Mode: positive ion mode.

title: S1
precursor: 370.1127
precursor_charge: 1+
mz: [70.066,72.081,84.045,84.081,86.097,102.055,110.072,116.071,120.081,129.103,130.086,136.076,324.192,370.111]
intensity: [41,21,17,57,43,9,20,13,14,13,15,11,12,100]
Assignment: Small ions: 129.103 C6H13N2O+, 120.081 C8H10N+, 116.071 C5H10NO2+, 102.055 C4H8NO2+, 86.097 C5H12N+, 84.081 C5H10N+, 84.045 C4H6NO+, 72.081 C4H10N+, 70.066 C4H8N+. Commonly read as 120.081 (phenylalanine immonium), 86.097 (leucine or isoleucine immonium), 84.081 (lysine or pipecolate immonium), though other structures fit. Eluted at 128 s.

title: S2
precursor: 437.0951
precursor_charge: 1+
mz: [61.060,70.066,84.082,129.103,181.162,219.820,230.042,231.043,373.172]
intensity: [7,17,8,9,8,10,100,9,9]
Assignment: Small ions: 84.082 C5H10N+, 70.066 C4H8N+. Commonly read as 70.066 (proline immonium), though other structures fit. Tentative formulas, best first: C20H18N2NaO8+ (score 0.28, explains 58%). Eluted at 92 s.

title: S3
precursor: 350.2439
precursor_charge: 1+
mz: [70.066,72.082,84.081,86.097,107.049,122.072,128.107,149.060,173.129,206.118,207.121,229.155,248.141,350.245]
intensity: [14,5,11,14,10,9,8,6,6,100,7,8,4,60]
annotation: ["C4H8N+","C4H10N+","C5H10N+","C5H12N+","C7H7O+","C6H8N3+","C7H14NO+","C9H9O2+","C8H17N2O2+ loss of C11H15NO","C12H16NO2+ loss of C7H16N2O",null,"C11H21N2O3+ loss of C8H11N",null,"precursor"]
Assignment: Best ion formula, uncertain: C19H32N3O3+. This scan alone may not settle the call. Eluted at 128 s.
Chance of each structure for C19H31N3O3 [M+H]+: 11% CCC(=O)NCCCCNCCCNC(=O)CCc1ccc(O)cc1 (in silico); 89% none of these

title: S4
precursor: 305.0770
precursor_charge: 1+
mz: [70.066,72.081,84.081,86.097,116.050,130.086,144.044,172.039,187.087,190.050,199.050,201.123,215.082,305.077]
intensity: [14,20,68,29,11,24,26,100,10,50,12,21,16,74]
annotation: ["C4H8N+",null,null,null,"C8H6N+ loss of C6H7NO6",null,"C9H6NO+ loss of C5H7NO5","C10H6NO2+ loss of C4H7NO4","C11H11N2O+ loss of C3H2O5","C10H8NO3+ loss of C4H5NO3","C11H7N2O2+ loss of C3H6O4",null,"C12H11N2O2+ loss of C2H2O4","precursor"]
Assignment: Ion C14H13N2O6+, likely [M+H]+ of C14H12N2O6; structure open. Eluted at 35 s.
Chance of each structure for C14H12N2O6 [M+H]+: 11% 2-(2-oxo-1,2-dihydroquinoline-4-carboxamido)succinic acid, O=C(O)CC(NC(=O)c1cc(O)nc2ccccc12)C(=O)O; 10% N#CC(=Cc1ccc(O)cc1)C(=O)NC(CC(=O)O)C(=O)O (in silico); 79% none of these

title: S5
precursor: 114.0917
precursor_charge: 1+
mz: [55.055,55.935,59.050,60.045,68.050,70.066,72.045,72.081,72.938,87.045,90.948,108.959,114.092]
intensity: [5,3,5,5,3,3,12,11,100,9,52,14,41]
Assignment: Best ion formula, uncertain: C6H12NO+. Possibly formed in the source. Some main peaks are unassigned, so the spectrum may be mixed. Eluted at 29 s.

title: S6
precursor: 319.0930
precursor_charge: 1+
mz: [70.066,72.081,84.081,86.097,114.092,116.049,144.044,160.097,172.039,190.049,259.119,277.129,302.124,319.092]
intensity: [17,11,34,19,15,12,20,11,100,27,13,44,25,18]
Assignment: Small ions: 116.049 C8H6N+, 114.092 C6H12NO+, 86.097 C5H12N+, 84.081 C5H10N+, 72.081 C4H10N+, 70.066 C4H8N+. Commonly read as 86.097 (leucine or isoleucine immonium), 84.081 (lysine or pipecolate immonium), 70.066 (proline immonium), though other structures fit. Eluted at 116 s.

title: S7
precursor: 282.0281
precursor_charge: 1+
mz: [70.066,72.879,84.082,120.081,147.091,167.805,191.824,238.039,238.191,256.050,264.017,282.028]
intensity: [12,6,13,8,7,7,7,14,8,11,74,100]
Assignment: Likely metal adduct ion. Eluted at 90 s.

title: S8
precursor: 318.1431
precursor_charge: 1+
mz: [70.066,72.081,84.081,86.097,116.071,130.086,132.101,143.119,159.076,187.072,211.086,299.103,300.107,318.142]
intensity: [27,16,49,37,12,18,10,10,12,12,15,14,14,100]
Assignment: Small ions: 159.076 C6H11N2O3+, 130.086 C6H12NO2+, 116.071 C5H10NO2+, 86.097 C5H12N+, 84.081 C5H10N+, 72.081 C4H10N+, 70.066 C4H8N+. Commonly read as 86.097 (leucine or isoleucine immonium), 84.081 (lysine or pipecolate immonium), 70.066 (proline immonium), though other structures fit. Eluted at 62 s.

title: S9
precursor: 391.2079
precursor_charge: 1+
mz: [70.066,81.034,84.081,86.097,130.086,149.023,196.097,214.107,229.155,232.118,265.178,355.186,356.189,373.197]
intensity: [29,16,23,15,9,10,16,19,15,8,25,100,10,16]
annotation: ["C4H8N+","C5H5O+","C5H10N+","C5H12N+","C6H12NO2+","C8H5O3+","C10H14NO3+ loss of C7H17NO5","C10H16NO4+ loss of C7H15NO4","C11H21N2O3+ loss of C6H10O5","C10H18NO5+ loss of C7H13NO3",null,"C17H27N2O6+ loss of 2 H2O",null,"C17H29N2O7+ loss of H2O"]
Assignment: Ion C17H31N2O8+, likely [M+H]+ of C17H30N2O8; structure open. Eluted at 39 s.

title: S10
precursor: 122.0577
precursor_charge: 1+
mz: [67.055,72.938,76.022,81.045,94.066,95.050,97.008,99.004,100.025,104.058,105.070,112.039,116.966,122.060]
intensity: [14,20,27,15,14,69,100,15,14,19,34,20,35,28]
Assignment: Small ions: 81.045 C4H5N2+, 67.055 C5H7+. Eluted at 37 s.

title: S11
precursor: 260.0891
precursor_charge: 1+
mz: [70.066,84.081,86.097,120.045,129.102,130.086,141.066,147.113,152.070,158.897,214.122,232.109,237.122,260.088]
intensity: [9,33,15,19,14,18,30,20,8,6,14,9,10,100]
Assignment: Small ions: 141.066 C6H9N2O2+, 130.086 C6H12NO2+, 86.097 C5H12N+, 84.081 C5H10N+, 70.066 C4H8N+. Commonly read as 86.097 (leucine or isoleucine immonium), 84.081 (lysine or pipecolate immonium), 70.066 (proline immonium), though other structures fit. Eluted at 91 s.

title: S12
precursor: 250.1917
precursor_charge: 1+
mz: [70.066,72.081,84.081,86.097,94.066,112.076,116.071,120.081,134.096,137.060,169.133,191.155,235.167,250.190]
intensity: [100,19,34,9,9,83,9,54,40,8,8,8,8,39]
annotation: ["C4H8N+ loss of C10H16N2O","C4H10N+ loss of C10H14N2O","C5H10N+ loss of C9H14N2O","C5H12N+ loss of C9H12N2O","C6H8N+ loss of C8H16N2O","C6H10NO+ loss of C8H14N2",null,"C8H10N+ loss of C6H14N2O","C9H12N+ loss of C5H12N2O",null,"C9H17N2O+ loss of C5H7N","C12H19N2+ loss of C2H5NO",null,"precursor"]
Assignment: Ion C14H24N3O+, likely [M+H]+ of C14H23N3O; structure open. Eluted at 45 s.

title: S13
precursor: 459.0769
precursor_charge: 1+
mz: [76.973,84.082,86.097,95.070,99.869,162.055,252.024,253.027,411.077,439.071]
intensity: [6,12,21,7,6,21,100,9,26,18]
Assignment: Losses from the precursor: HF to 439.071. Small ions: 86.097 C5H12N+, 84.082 C5H10N+. Commonly read as 86.097 (leucine or isoleucine immonium), though other structures fit. Eluted at 92 s.

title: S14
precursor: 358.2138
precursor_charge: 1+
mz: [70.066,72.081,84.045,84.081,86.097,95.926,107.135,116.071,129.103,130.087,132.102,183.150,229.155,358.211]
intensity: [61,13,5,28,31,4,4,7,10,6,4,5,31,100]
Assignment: Small ions: 130.087 C6H12NO2+, 129.103 C6H13N2O+, 116.071 C5H10NO2+, 86.097 C5H12N+, 84.081 C5H10N+, 84.045 C4H6NO+, 72.081 C4H10N+, 70.066 C4H8N+. Commonly read as 86.097 (leucine or isoleucine immonium), 84.081 (lysine or pipecolate immonium), 70.066 (proline immonium), though other structures fit. Tentative formulas, best first: C20H28N3O3+ (score 0.10, explains 92%). Eluted at 121 s.

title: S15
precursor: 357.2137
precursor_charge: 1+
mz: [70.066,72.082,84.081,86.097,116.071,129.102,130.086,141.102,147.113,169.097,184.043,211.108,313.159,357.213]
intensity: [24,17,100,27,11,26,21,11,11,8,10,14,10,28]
annotation: ["C4H8N+","C4H10N+","C5H10N+","C5H12N+","C5H10NO2+","C6H13N2O+","C6H12NO2+","C7H13N2O+","C6H15N2O2+","C8H13N2O2+ loss of C8H16N2O3",null,"C10H15N2O3+ loss of C6H14N2O2",null,"precursor"]
Assignment: Ion C16H29N4O5+, likely [M+H]+ of C16H28N4O5; structure open. Eluted at 38 s.

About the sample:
Organism: Rattus norvegicus
MS platform: Q Exactive
Extract: methanol-water methanol-water (1:1)
Treatment: control diet
Method: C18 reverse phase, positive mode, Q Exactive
Time: time point 1
Strain: Sprague Dawley
Latitude and longitude as deposited: 42.06 N, 87.67 W
Material: feces
Study: ONR Primary - Stool and Plasma
